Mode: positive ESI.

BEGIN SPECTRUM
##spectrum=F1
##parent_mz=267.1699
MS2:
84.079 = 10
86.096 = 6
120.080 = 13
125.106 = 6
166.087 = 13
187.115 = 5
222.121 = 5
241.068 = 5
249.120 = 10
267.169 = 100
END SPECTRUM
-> Best ion formula, uncertain: C14H23N2O3+. tR 56 s.

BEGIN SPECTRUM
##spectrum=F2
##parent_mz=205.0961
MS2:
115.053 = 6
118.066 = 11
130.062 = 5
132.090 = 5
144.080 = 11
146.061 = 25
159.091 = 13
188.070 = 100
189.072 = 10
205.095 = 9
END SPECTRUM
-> [M+H]+ of C11H12N2O2, probably Tryptophan, NC(Cc1c[nH]c2ccccc12)C(=O)O. Class: Indoles and derivatives. A better scan would help confirm this. Confidence 0.87. tR 52 s.
Fragment ions: 115.053 = C9H7+ (C2H6N2O2 lost); 144.080 = C10H10N+ (CH3NO2 lost); 159.091 = C10H11N2+ tryptophan immonium; 188.070 = C11H10NO2+ (NH3 lost); 205.095 = C11H13N2O2+ (precursor)
Chance of each structure for C11H12N2O2 [M+H]+: Tryptophan, NC(Cc1c[nH]c2ccccc12)C(=O)O 0.87; other 0.13

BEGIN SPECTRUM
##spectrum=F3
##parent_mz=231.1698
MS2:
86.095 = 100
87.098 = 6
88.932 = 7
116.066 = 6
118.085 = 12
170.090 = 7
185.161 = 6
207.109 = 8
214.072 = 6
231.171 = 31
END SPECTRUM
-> The ion is C11H23N2O3+. A better scan would help confirm this. Some main peaks are unassigned, so the spectrum may be mixed. tR 56 s.

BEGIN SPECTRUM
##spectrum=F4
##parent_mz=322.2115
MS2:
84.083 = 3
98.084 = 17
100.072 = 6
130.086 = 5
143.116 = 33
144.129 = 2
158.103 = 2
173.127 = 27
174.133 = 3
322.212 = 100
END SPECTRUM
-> The ion is C17H28N3O3+. A better scan would help confirm this. Confidence 0.93. tR 86 s.
Fragment ions: 173.127 = C8H17N2O2+ (C9H11NO lost); 322.212 = C17H28N3O3+ (precursor)

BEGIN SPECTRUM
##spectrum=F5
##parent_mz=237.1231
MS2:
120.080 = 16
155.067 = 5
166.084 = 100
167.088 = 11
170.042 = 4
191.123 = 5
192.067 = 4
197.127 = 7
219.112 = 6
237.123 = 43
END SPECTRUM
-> Likely formula C12H16N2O3 ([M+H]+, ion C12H17N2O3+). Confidence 0.89. tR 54 s.
Fragment ions: 120.080 = C8H10N+ (C4H7NO3 lost); 166.084 = C9H12NO2+ (C3H5NO lost); 219.112 = C12H15N2O2+ (H2O lost); 237.123 = C12H17N2O3+ (precursor)
Chance of each structure for C12H16N2O3 [M+H]+: Ala-phe, CC(N)C(=O)NC(Cc1ccccc1)C(=O)O 0.13; beta-Ala-Phe, NCCC(=O)NC(Cc1ccccc1)C(=O)O 0.05; other 0.82

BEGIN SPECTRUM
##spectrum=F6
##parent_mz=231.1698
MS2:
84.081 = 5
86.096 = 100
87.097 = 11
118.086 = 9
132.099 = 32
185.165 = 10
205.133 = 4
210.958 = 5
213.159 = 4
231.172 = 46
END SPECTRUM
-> Likely formula C11H22N2O3 ([M+H]+, ion C11H23N2O3+). Class: Carboxylic acids and derivatives. Confidence 0.98. tR 53 s.
Fragment ions: 84.081 = C5H10N+ (C6H13NO3 lost); 86.096 = C5H12N+ (C6H11NO3 lost); 118.086 = C5H12NO2+ (C6H11NO lost); 213.159 = C11H21N2O2+ (H2O lost)
Chance of each structure for C11H22N2O3 [M+H]+: CCCCNCC(=O)NC(C(=O)O)C(C)C 0.30; Leucylvaline, CC(C)CC(N)C(=O)NC(C(=O)O)C(C)C 0.12; H-Ile-Val-OH, CCC(C)C(N)C(=O)NC(C(=O)O)C(C)C 0.07; Valylleucine, CC(C)CC(NC(=O)C(N)C(C)C)C(=O)O 0.04; other 0.47

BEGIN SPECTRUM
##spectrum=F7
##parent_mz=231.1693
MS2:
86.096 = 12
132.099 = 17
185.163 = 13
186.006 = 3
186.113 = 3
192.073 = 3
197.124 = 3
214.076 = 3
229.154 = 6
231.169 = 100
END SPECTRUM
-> Likely formula C11H22N2O3 ([M+H]+, ion C11H23N2O3+). tR 66 s.

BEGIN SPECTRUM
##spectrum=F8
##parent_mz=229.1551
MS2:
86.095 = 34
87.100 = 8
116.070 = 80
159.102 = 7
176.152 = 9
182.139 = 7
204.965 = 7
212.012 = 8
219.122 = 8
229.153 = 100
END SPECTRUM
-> Likely formula C11H20N2O3 ([M+H]+, ion C11H21N2O3+). Confidence 0.76. tR 59 s.
Fragment ions: 86.095 = C5H12N+ (C6H9NO3 lost); 116.070 = C5H10NO2+ (C6H11NO lost); 229.153 = C11H21N2O3+ (precursor)

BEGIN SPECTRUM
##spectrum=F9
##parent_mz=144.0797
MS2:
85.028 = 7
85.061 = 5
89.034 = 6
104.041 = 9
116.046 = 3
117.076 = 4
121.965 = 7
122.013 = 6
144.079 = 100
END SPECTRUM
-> Best ion formula, uncertain: C10H10N+. A better scan would help confirm this. tR 73 s.

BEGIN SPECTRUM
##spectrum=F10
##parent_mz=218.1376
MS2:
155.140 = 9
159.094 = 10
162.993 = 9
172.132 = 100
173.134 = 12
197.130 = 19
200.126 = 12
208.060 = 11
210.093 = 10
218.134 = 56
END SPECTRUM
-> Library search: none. Candidate ion formulas, none certain: C10H20NO4+ 0.55. The first would be C10H19NO4 as [M+H]+. Assuming C10H20NO4+: peaks explained: 200.126 C10H18NO3+, 172.132 C9H18NO2+. Mass differences fit H2O to 200.126, CH2O2 to 172.132. tR 67 s.

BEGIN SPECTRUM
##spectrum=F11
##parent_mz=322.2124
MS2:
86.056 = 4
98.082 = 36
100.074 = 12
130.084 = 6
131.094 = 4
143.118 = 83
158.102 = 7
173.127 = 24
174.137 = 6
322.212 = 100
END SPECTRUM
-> The ion is C17H28N3O3+. A better scan would help confirm this. tR 89 s.

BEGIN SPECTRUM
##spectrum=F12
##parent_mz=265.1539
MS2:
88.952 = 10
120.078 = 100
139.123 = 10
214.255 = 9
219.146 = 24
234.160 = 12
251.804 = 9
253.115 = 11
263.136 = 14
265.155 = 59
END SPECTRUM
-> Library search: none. Formula: undetermined. Mass differences fit CH2O2 to 219.146. Small ions: 139.123 C8H15N2+. tR 87 s.

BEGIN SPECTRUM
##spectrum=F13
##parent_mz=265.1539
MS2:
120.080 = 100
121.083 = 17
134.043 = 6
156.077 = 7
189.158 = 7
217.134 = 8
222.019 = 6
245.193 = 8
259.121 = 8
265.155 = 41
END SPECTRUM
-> Tentatively Phenylalanylvaline, CC(C)C(NC(=O)C(N)Cc1ccccc1)C(=O)O or a related isomer (C14H20N2O3, [M+H]+). Class: Carboxylic acids and derivatives. Confidence 0.57. tR 87 s.
Fragment ions: 120.080 = C8H10N+ (C6H11NO3 lost); 265.155 = C14H21N2O3+ (precursor)
Chance of each structure for C14H20N2O3 [M+H]+: Phenylalanylvaline, CC(C)C(NC(=O)C(N)Cc1ccccc1)C(=O)O 0.24; other 0.76

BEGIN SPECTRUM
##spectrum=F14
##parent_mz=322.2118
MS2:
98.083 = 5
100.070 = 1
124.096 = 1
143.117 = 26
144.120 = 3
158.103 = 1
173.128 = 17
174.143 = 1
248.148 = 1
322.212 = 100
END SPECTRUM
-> Likely formula C17H27N3O3 ([M+H]+, ion C17H28N3O3+). A better scan would help confirm this. Confidence 0.86. tR 82 s.
Fragment ions: 143.117 = C7H15N2O+ (C10H13NO2 lost); 173.128 = C8H17N2O2+ (C9H11NO lost); 322.212 = C17H28N3O3+ (precursor)
Chance of each structure for C17H27N3O3 [M+H]+: O-Desarylranolazine, Cc1cccc(C)c1NC(=O)CN1CCN(CC(O)CO)CC1 0.14; other 0.86

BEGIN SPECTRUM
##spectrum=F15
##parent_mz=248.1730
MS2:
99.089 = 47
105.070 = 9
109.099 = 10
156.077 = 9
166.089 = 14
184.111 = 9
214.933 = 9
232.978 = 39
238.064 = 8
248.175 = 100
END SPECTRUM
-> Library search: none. Formula: undetermined. tR 78 s.

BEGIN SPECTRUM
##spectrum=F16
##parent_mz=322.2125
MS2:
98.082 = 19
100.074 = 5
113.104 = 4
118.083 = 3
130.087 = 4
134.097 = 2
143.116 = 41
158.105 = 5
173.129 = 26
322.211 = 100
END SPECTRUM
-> The ion is C17H28N3O3+. A better scan would help confirm this. tR 88 s.

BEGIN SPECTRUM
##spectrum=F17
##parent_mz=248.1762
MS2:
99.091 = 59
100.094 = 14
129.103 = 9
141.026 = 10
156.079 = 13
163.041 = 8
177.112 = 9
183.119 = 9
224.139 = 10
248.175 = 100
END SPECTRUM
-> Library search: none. Formula: undetermined. Small ions: 99.091 C5H11N2+. tR 79 s.

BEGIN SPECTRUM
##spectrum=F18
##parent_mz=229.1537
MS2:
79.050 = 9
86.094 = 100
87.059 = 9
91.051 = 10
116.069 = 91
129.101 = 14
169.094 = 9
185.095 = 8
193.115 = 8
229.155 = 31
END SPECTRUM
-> Likely formula C11H20N2O3 ([M+H]+, ion C11H21N2O3+). A better scan would help confirm this. Confidence 0.93. tR 58 s.
Fragment ions: 116.069 = C5H10NO2+ (C6H11NO lost); 129.101 = C6H13N2O+ (C5H8O2 lost); 229.155 = C11H21N2O3+ (precursor)
Chance of each structure for C11H20N2O3 [M+H]+: H-Ile-Pro-OH, CCC(C)C(N)C(=O)N1CCCC1C(=O)O 0.08; Leucylproline, CC(C)CC(N)C(=O)N1CCCC1C(=O)O 0.05; other 0.87

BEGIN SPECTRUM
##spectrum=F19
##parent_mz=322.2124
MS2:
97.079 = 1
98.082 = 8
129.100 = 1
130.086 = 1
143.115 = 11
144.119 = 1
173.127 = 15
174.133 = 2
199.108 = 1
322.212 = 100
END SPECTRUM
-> Likely O-Desarylranolazine, Cc1cccc(C)c1NC(=O)CN1CCN(CC(O)CO)CC1 or a close isomer (C17H27N3O3, [M+H]+). A better scan would help confirm this. Confidence 0.71. tR 86 s.
Fragment ions: 130.086 = C6H12NO2+ (C11H16N2O lost); 173.127 = C8H17N2O2+ (C9H11NO lost); 322.212 = C17H28N3O3+ (precursor)
Chance of each structure for C17H27N3O3 [M+H]+: O-Desarylranolazine, Cc1cccc(C)c1NC(=O)CN1CCN(CC(O)CO)CC1 0.43; other 0.57

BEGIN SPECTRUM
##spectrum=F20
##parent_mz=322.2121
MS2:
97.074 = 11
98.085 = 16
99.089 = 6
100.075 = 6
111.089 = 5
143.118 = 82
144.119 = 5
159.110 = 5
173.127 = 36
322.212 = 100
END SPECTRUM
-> Likely formula C17H27N3O3 ([M+H]+, ion C17H28N3O3+). A better scan would help confirm this. Confidence 0.86. tR 84 s.
Fragment ions: 100.075 = C5H10NO+; 143.118 = C7H15N2O+ (C10H13NO2 lost); 173.127 = C8H17N2O2+ (C9H11NO lost); 322.212 = C17H28N3O3+ (precursor)
Chance of each structure for C17H27N3O3 [M+H]+: O-Desarylranolazine, Cc1cccc(C)c1NC(=O)CN1CCN(CC(O)CO)CC1 0.14; other 0.86

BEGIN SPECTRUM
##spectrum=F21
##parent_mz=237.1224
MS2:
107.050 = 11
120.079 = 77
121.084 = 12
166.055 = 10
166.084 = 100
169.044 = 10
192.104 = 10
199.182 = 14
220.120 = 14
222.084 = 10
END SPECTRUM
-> The ion is C12H17N2O3+. A better scan would help confirm this. Some main peaks are unassigned, so the spectrum may be mixed. tR 57 s.

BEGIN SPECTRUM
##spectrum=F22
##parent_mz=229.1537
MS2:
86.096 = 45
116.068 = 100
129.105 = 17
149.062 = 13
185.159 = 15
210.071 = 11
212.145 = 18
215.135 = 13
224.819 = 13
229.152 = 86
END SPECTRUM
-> Likely formula C11H20N2O3 ([M+H]+, ion C11H21N2O3+). Some main peaks are unassigned, so the spectrum may be mixed. tR 63 s.

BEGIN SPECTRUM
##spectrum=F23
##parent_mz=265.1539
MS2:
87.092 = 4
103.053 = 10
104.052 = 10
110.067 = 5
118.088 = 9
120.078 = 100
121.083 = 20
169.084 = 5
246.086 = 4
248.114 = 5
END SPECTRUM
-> The ion is C14H21N2O3+. A better scan would help confirm this. tR 89 s.

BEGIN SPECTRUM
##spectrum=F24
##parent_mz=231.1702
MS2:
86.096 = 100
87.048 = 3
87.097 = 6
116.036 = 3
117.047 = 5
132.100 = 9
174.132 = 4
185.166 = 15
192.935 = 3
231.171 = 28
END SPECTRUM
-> Likely ValylIsoleucine, CCC(C)C(NC(=O)C(N)C(C)C)C(=O)O or a close isomer (C11H22N2O3, [M+H]+). A better scan would help confirm this. Confidence 0.72. tR 54 s.
Fragment ions: 86.096 = C5H12N+ (C6H11NO3 lost); 132.100 = C6H14NO2+ (C5H9NO lost); 231.171 = C11H23N2O3+ (precursor)

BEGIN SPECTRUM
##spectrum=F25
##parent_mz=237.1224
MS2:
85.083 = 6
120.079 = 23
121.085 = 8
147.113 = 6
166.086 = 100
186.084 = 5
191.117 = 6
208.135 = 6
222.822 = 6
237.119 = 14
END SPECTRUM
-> Tentatively Ala-phe, CC(N)C(=O)NC(Cc1ccccc1)C(=O)O or a related isomer (C12H16N2O3, [M+H]+). Confidence 0.56. tR 53 s.
Fragment ions: 166.086 = C9H12NO2+ (C3H5NO lost); 191.117 = C11H15N2O+ (CH2O2 lost); 237.119 = C12H17N2O3+ (precursor)
Chance of each structure for C12H16N2O3 [M+H]+: Ala-phe, CC(N)C(=O)NC(Cc1ccccc1)C(=O)O 0.24; other 0.76

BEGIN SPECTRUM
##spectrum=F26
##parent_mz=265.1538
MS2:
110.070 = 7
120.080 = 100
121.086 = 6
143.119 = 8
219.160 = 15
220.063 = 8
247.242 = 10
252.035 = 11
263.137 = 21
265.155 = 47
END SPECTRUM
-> Likely formula C14H20N2O3 ([M+H]+, ion C14H21N2O3+). Confidence 0.80. tR 88 s.
Fragment ions: 120.080 = C8H10N+ (C6H11NO3 lost); 265.155 = C14H21N2O3+ (precursor)

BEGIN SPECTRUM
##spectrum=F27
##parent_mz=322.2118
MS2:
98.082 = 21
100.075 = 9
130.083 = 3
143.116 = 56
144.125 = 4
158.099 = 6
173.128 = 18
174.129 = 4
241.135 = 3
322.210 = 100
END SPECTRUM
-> Likely formula C17H27N3O3 ([M+H]+, ion C17H28N3O3+). A better scan would help confirm this. Confidence 0.86. tR 84 s.
Fragment ions: 100.075 = C5H10NO+; 143.116 = C7H15N2O+ (C10H13NO2 lost); 173.128 = C8H17N2O2+ (C9H11NO lost); 322.210 = C17H28N3O3+ (precursor)
Chance of each structure for C17H27N3O3 [M+H]+: O-Desarylranolazine, Cc1cccc(C)c1NC(=O)CN1CCN(CC(O)CO)CC1 0.14; other 0.86

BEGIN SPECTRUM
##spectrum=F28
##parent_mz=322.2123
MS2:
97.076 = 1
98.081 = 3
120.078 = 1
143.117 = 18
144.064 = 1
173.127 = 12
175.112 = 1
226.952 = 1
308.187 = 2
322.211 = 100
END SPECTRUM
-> Tentatively O-Desarylranolazine, Cc1cccc(C)c1NC(=O)CN1CCN(CC(O)CO)CC1 (C17H27N3O3, [M+H]+). Confidence 0.67. tR 81 s.
Fragment ions: 97.076 = C5H9N2+; 143.117 = C7H15N2O+ (C10H13NO2 lost); 144.064 = C6H10NO3+ (C11H18N2 lost); 173.127 = C8H17N2O2+ (C9H11NO lost); 322.211 = C17H28N3O3+ (precursor)
Chance of each structure for C17H27N3O3 [M+H]+: O-Desarylranolazine, Cc1cccc(C)c1NC(=O)CN1CCN(CC(O)CO)CC1 0.67; other 0.33

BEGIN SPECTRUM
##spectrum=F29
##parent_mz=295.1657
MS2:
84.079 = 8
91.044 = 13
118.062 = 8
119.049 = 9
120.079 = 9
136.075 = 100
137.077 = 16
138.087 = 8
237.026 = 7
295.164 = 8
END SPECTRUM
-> Likely H-Tyr-Leu-OH, CC(C)CC(NC(=O)C(N)Cc1ccc(O)cc1)C(=O)O or a close isomer (C15H22N2O4, [M+H]+). Class: Carboxylic acids and derivatives. Confidence 0.75. tR 82 s.
Fragment ions: 84.079 = C5H10N+; 120.079 = C8H10N+ (C7H13NO4 lost); 136.075 = C8H10NO+ (C7H13NO3 lost); 295.164 = C15H23N2O4+ (precursor)
Chance of each structure for C15H22N2O4 [M+H]+: H-Tyr-Leu-OH, CC(C)CC(NC(=O)C(N)Cc1ccc(O)cc1)C(=O)O 0.14; H-Tyr-Ile-OH, CCC(C)C(NC(=O)C(N)Cc1ccc(O)cc1)C(=O)O 0.10; other 0.76

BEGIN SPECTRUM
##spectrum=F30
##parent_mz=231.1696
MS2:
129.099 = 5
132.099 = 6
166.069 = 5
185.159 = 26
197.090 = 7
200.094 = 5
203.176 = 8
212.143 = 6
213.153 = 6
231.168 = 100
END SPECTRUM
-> Best ion formula, uncertain: C11H23N2O3+. tR 65 s.

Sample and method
Organism or sample type: Homo sapiens
Acquired on: maXis
Study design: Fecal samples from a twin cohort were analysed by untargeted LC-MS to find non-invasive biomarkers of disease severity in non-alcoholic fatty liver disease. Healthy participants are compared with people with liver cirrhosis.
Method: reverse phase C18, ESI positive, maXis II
Material: feces
Extract: methanol-water (1:1)
Clinical group: healthy
Dataset: twin study
Keywords: fecal, NAFLD, twins
MassIVE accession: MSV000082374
